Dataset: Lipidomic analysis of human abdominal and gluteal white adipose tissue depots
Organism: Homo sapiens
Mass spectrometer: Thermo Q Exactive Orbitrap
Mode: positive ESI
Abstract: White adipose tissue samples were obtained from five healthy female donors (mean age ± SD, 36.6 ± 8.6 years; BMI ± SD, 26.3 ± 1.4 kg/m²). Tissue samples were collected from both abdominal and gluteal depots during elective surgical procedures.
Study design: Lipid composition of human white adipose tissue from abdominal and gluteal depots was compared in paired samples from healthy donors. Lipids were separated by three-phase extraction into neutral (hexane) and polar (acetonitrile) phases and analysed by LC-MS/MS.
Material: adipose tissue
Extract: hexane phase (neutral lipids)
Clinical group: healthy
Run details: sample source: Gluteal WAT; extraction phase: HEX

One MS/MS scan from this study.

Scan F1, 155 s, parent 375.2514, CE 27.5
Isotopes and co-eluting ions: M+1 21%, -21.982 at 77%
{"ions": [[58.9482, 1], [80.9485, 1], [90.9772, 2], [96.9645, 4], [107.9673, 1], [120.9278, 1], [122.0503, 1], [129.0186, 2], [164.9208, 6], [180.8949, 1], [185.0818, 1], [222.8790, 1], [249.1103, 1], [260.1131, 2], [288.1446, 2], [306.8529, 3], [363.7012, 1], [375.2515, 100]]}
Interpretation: Ion formula C21H36NaO4+; adduct and structure open. Another ion of the same compound would help confirm this.
